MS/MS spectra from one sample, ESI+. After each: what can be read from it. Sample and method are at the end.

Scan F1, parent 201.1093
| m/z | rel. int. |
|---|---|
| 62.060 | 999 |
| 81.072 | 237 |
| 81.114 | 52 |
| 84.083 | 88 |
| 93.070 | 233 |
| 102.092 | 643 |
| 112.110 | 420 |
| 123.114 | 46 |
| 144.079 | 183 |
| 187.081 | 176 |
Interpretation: Low-mass fragments fit 62.060 C2H8NO+. No confident formula. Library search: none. RT 6.3 min.

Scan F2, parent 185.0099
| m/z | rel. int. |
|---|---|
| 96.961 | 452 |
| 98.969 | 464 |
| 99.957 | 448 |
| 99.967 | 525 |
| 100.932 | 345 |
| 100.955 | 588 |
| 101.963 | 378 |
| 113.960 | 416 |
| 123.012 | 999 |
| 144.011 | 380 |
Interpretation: No confident formula. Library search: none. RT 6.5 min.

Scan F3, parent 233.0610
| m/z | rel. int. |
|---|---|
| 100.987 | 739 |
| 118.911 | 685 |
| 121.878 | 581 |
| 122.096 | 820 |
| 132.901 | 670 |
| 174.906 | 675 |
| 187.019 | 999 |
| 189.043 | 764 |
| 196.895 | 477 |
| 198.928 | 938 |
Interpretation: Precursor loses C2H6O to 187.019. No confident formula. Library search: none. RT 6.6 min.

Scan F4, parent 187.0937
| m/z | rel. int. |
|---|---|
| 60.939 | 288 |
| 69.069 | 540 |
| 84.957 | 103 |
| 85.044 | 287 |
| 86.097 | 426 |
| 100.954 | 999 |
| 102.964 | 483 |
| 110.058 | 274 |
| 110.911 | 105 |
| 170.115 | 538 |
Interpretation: No confident formula. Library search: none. RT 7.0 min.

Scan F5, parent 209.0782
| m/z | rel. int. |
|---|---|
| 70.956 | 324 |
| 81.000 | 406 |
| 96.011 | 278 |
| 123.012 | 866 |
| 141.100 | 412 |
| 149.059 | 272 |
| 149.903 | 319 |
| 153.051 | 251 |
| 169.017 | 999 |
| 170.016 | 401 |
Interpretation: No confident formula. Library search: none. RT 7.1 min.

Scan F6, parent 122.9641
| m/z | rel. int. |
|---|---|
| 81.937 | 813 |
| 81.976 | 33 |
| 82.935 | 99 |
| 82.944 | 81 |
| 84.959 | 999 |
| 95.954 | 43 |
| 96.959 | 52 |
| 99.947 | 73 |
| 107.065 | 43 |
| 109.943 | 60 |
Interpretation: Likely inorganic or metal-containing ion. RT 7.6 min.

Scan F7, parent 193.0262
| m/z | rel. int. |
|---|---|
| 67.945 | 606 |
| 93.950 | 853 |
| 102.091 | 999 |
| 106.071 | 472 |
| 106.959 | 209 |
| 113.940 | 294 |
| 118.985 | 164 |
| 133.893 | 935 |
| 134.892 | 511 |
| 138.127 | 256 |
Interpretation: Likely inorganic or metal-containing ion. RT 8.1 min.

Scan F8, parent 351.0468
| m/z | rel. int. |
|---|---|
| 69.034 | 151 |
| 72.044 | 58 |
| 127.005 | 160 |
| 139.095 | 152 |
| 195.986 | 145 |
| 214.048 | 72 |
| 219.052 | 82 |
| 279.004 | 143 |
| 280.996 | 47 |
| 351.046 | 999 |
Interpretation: Low-mass fragments fit 72.044 C3H6NO+, 69.034 C4H5O+. No confident formula. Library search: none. RT 8.2 min.

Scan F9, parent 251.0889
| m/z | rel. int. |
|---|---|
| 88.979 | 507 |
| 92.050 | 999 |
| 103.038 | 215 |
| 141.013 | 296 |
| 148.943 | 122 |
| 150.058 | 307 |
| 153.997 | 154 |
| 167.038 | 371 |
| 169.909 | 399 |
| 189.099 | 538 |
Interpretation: Low-mass fragments fit 103.038 C4H7O3+. No confident formula. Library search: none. RT 8.2 min.

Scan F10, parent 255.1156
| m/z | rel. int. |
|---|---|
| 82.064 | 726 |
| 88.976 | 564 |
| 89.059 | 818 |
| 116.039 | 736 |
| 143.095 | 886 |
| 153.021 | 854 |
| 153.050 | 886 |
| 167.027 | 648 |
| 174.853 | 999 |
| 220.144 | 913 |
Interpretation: Low-mass fragments fit 89.059 C4H9O2+, 82.064 C5H8N+. No confident formula. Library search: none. RT 8.4 min.

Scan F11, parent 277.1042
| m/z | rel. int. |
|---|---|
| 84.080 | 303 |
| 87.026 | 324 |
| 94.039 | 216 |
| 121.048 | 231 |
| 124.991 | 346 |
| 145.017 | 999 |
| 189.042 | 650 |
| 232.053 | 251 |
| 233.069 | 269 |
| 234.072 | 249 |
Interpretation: Low-mass fragments fit 94.039 C4H4N3+, 84.080 C5H10N+. No confident formula. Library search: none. RT 8.5 min.

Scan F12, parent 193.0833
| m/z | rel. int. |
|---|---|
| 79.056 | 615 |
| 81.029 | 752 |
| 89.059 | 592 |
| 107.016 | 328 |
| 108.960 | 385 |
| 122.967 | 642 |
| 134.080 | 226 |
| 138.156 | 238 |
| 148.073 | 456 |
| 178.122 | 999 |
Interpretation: Low-mass fragments fit 89.059 C4H9O2+. No confident formula. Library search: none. RT 8.7 min.

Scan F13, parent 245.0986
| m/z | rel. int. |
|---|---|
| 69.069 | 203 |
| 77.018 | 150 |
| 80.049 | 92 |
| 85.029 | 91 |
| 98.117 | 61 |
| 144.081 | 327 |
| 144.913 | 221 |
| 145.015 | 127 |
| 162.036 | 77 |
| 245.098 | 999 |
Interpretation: Low-mass fragments fit 80.049 C5H6N+, 69.069 C5H9+. No confident formula. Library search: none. RT 8.7 min.

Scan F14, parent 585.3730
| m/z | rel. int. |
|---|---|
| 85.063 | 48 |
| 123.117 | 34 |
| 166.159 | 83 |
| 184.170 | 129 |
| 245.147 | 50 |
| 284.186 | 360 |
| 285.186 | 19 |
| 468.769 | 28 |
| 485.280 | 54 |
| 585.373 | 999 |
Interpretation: Low-mass fragments fit 166.159 C11H20N+, 123.117 C9H15+. No confident formula. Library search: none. RT 8.9 min.

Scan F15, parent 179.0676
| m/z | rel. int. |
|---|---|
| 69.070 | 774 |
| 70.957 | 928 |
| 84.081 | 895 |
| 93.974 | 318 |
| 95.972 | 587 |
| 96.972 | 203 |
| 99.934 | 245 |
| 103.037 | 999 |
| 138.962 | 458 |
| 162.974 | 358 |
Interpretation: Low-mass fragments fit 69.070 C5H9+. No confident formula. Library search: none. RT 8.9 min.

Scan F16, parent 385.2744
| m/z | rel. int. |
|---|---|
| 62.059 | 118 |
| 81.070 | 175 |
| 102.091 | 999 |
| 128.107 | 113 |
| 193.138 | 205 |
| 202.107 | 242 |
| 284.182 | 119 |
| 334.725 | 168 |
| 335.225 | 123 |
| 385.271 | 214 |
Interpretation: Low-mass fragments fit 128.107 C7H14NO+, 81.070 C6H9+, 62.059 C2H8NO+. No confident formula. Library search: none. RT 9.0 min.

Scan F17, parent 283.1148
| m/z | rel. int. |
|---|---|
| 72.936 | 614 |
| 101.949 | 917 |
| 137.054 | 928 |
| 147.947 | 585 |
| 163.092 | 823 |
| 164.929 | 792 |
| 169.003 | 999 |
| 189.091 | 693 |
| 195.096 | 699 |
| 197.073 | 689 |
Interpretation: No confident formula. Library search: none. RT 9.0 min.

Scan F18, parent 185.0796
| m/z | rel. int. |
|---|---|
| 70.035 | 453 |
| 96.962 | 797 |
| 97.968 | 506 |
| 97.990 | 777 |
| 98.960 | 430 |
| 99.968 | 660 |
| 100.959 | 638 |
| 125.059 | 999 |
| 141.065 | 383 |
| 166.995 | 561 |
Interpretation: Tentative composition C9H13O4+. A better scan would help confirm this. Much of the strong signal is not assigned to this ion. RT 9.1 min.

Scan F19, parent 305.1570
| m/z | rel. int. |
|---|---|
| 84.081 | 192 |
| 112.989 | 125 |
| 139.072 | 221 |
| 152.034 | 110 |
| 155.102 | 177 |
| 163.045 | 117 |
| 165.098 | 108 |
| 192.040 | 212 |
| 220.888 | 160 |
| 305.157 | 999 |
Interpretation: Low-mass fragments fit 84.081 C5H10N+. No confident formula. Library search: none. RT 9.2 min.

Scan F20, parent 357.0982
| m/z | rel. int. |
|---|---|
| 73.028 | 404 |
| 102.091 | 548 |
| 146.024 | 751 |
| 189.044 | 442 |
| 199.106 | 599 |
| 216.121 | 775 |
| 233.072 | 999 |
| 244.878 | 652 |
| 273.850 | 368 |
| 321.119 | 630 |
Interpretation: Low-mass fragments fit 102.091 C5H12NO+, 73.028 C3H5O2+. No confident formula. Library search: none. RT 9.4 min.

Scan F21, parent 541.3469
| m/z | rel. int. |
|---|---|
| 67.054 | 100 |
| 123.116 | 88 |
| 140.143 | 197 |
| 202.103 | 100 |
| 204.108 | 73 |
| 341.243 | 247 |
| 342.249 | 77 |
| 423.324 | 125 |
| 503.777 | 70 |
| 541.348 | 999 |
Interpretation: Low-mass fragments fit 140.143 C9H18N+, 123.116 C9H15+, 67.054 C5H7+. No confident formula. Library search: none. RT 9.5 min.

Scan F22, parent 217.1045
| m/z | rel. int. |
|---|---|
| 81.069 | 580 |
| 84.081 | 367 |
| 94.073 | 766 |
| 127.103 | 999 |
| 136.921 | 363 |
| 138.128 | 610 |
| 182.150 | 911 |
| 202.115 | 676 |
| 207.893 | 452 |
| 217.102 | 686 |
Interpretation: Low-mass fragments fit 84.081 C5H10N+. No confident formula. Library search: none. RT 9.8 min.

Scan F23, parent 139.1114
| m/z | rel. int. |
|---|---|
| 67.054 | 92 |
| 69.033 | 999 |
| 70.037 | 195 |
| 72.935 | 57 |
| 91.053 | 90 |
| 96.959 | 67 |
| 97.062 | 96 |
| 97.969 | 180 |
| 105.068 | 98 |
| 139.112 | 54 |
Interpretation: C9H15O+; most likely C9H14O as [M+H]+. No structure assigned. RT 10.0 min.
Candidates for C9H14O [M+H]+, with the chance of each: Isophorone, CC1=CC(=O)CC(C)(C)C1 43% | not listed 57%
Annotated peaks: 67.054 = C5H7+ | 69.033 = C4H5O+ | 139.112 = C9H15O+ (precursor)

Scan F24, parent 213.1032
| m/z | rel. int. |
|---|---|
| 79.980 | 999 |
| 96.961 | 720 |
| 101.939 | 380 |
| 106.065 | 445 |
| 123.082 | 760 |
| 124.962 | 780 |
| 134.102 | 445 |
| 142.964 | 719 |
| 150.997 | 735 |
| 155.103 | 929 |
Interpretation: Low-mass fragments fit 106.065 C7H8N+. No confident formula. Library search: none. RT 10.1 min.

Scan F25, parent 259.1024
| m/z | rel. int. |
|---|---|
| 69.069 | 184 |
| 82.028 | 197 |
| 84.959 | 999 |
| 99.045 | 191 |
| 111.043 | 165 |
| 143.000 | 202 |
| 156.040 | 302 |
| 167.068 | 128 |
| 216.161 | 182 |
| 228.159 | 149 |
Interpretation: Low-mass fragments fit 82.028 C4H4NO+. No confident formula. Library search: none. RT 10.1 min.

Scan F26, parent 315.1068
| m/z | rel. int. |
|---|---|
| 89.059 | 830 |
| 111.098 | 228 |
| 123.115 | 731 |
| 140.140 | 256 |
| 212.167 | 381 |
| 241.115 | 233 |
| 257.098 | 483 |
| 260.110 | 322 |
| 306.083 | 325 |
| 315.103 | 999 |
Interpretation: No confident formula. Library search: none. RT 10.4 min.

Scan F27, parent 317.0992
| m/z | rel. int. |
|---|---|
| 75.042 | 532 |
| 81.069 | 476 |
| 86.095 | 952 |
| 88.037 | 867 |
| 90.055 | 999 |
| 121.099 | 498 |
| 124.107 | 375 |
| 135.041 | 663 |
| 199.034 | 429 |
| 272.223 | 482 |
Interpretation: Low-mass fragments fit 90.055 C3H8NO2+, 81.069 C6H9+. No confident formula. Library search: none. RT 10.4 min.

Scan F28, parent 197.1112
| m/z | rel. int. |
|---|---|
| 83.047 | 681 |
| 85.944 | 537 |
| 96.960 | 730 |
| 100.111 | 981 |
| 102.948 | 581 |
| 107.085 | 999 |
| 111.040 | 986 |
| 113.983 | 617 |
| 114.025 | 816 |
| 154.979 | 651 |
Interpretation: Low-mass fragments fit 107.085 C8H11+. No confident formula. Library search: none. RT 10.4 min.

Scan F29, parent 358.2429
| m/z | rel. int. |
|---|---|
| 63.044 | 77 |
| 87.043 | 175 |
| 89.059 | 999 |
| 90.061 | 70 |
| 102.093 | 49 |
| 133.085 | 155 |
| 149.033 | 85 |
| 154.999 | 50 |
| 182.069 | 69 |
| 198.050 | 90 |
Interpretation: C15H36NO8+; most likely C15H32O8 as [M+NH4]+. No structure assigned. A better scan would help confirm this. RT 10.7 min.
Candidates for C15H32O8 [M+NH4]+, with the chance of each: COCCOCCOCCOCCOCCOCCOCCO 26% | OCCCOCCOCCOCCOCCOCCOCCO 16% | CC(O)COCCOCCOCCOCCOCCOCCO 14% | CC(CO)OCCOCCOCCOCCOCCOCCO (in silico) 3% | not listed 41%
Annotated peaks: 63.044 = C2H7O2+ | 87.043 = C4H7O2+ | 89.059 = C4H9O2+ | 133.085 = C6H13O3+

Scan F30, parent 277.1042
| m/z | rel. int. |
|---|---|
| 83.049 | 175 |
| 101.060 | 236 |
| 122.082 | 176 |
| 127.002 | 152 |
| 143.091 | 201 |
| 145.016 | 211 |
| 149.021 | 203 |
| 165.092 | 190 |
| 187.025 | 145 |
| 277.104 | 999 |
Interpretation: Low-mass fragments fit 165.092 C10H13O2+, 127.002 C5H3O4+, 122.082 C4H12NO3+, 101.060 C5H9O2+. No confident formula. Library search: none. RT 11.0 min.

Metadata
Organism or sample type: Homo sapiens
Acquired on: 6540 Q-TOF LC/MS
Material: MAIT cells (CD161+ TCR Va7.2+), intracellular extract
Time: 16 h
Treatment: anti-CD3/CD28 antibodies
Project: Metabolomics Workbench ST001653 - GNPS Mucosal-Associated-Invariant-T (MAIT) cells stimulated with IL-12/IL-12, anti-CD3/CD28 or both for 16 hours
